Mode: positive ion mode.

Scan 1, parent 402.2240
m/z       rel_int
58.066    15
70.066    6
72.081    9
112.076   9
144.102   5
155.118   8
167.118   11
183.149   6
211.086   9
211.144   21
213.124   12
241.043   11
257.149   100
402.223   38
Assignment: C18H32N3O7+; most likely C18H31N3O7 as [M+H]+. No structure assigned. This scan alone may not settle the call. Estimated probability 0.88. RT 2.1 min.
Annotated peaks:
  402.223 = precursor
  257.149 = C12H21N2O4+
  213.124 = C10H17N2O3+
  211.144 = C11H19N2O2+
  211.086 = C13H11N2O+
  183.149 = C10H19N2O+
  167.118 = C9H15N2O+
  155.118 = C8H15N2O+
  144.102 = C7H14NO2+
  112.076 = C6H10NO+
  72.081 = C4H10N+
  70.066 = C4H8N+
  58.066 = C3H8N+

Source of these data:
Organism or sample type: Pseudomonas aeruginosa
Instrument: Q Exactive Focus
Study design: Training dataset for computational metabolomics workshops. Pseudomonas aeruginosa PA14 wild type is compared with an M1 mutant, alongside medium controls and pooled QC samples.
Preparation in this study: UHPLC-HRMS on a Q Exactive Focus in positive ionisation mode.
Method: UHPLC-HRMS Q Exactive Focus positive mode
Genotype: wild type
Strain: PA14
Title: PA M1 PA14 dataset workshop material
Repository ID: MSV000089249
